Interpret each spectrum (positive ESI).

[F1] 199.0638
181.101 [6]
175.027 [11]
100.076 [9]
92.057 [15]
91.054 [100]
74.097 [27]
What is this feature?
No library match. No confident formula. By mass alone: 91.054 C7H7+. Commonly read as 91.054 (benzyl or tropylium), though other structures fit. Eluted at 168 s.

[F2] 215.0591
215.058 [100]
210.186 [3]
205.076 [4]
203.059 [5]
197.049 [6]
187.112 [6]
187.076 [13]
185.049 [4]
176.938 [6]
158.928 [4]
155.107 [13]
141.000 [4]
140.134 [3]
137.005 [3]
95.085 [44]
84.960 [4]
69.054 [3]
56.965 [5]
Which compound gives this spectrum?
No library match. No confident formula. Precursor loses H2O to 197.049. By mass alone: 95.085 C7H11+. Eluted at 170 s.

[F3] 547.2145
547.214 [100] precursor
401.157 [49] C20H26NaO7+ (loss of C6H10O4)
385.164 [7] C22H25O6+ (loss of C4H11NaO5)
385.068 [5]
282.177 [5]
235.057 [6]
199.777 [5]
155.161 [4]
141.937 [6]
Best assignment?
Best ion formula, uncertain: C26H36NaO11+. Estimated probability 0.87. Eluted at 171 s.

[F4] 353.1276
353.126 [93] precursor
321.101 [15] C14H17N4O3S+ (loss of CH4O)
239.129 [13] C14H15N4+ (loss of CH6O4S)
230.048 [41] C9H12NO4S+ (loss of C6H9N3)
212.037 [8] C9H10NO3S+ (loss of C6H11N3O)
204.044 [100]
182.081 [25] C9H12NO3+ (loss of C6H9N3OS)
180.065 [40] C9H10NO3+ (loss of C6H11N3OS)
168.101 [8] C9H14NO2+ (loss of C6H7N3O2S)
164.070 [57] C9H10NO2+ (loss of C6H11N3O2S)
150.091 [46] C9H12NO+
150.055 [26] C8H8NO2+
148.075 [8] C9H10NO+
137.047 [11] C7H7NO2+•
124.087 [54] C6H10N3+
118.065 [24] C8H8N+
107.073 [10] C7H9N+•
106.065 [16] C7H8N+
Annotation?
Ion C15H21N4O4S+, likely [M+H]+ of C15H20N4O4S; structure open. Likely class: Benzene and substituted derivatives. Estimated probability 0.85. Eluted at 176 s.
Chance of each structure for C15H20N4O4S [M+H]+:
Cc1cc(C)nc(NS(=O)(=O)c2ccc(NCC(O)CO)cc2)n1: 0.48
Cc1cc(NS(=O)(=O)c2ccc(NCC(O)CO)cc2)nc(C)n1: 0.19
not listed: 0.33

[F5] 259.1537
259.153 [57] precursor
185.117 [14] C10H17O3+ (loss of C3H6O2)
182.974 [18]
149.096 [35] C10H13O+ (loss of C3H10O4)
139.112 [100] C9H15O+ (loss of C4H8O4)
131.085 [21] C10H11+ (loss of C3H12O5)
125.096 [35] C8H13O+ (loss of C5H10O4)
121.101 [66] C9H13+ (loss of C4H10O5)
107.085 [35] C8H11+ (loss of C5H12O5)
95.086 [31] C7H11+ (loss of C6H12O5)
93.070 [76] C7H9+ (loss of C6H14O5)
83.049 [13] C5H7O+ (loss of C8H16O4)
81.070 [43] C6H9+ (loss of C7H14O5)
79.054 [42] C6H7+ (loss of C7H16O5)
71.049 [69] C4H7O+ (loss of C9H16O4)
69.070 [13] C5H9+ (loss of C8H14O5)
67.055 [21] C5H7+ (loss of C8H16O5)
57.034 [34] C3H5O+
What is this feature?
Best ion formula, uncertain: C13H23O5+. Estimated probability 0.84. Eluted at 177 s.

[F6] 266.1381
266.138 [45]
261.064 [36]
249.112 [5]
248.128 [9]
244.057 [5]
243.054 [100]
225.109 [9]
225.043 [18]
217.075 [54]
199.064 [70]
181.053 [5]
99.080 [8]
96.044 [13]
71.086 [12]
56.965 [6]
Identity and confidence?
Composition C14H20NO4+; not identified further. This scan alone may not settle the call. Eluted at 181 s.

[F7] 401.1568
401.157 [100] precursor
205.081 [1]
204.076 [12] C10H13NaO3+•
189.052 [1] C9H10NaO3+
What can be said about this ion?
Tentatively 4,7,9,9'-Tetrahydroxy-3,3'-dimethoxy-8-O-4'-neolignan, COc1cc(C(O)C(CO)Oc2ccc(CCCO)cc2OC)ccc1O or a related isomer (C20H26O7, [M+Na]+). Estimated probability 0.51. Eluted at 182 s.
Chance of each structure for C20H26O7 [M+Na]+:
4,7,9,9'-Tetrahydroxy-3,3'-dimethoxy-8-O-4'-neolignan, COc1cc(C(O)C(CO)Oc2ccc(CCCO)cc2OC)ccc1O: 0.30
not listed: 0.70

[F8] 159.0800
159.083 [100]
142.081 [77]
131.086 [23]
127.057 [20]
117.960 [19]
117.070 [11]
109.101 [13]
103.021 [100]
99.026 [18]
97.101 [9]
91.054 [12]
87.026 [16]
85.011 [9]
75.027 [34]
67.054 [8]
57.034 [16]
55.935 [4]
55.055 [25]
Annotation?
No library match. No confident formula. Precursor loses CO to 131.086, C2H2O to 117.070. By mass alone: 131.086 C10H11+, 117.070 C9H9+, 109.101 C8H13+, 97.101 C7H13+, 91.054 C7H7+, 67.054 C5H7+, 57.034 C3H5O+, 55.055 C4H7+. Eluted at 184 s.

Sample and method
Source given for the study: C57BL/6N
Instrument: Q Exactive
Time: surgery
Method: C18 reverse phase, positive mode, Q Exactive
Material: rodent bedding
Extract: methanol-water (1:1)
Latitude and longitude as deposited: 42.06 N, 87.67 W
Title: ONR Primary - Stool
MassIVE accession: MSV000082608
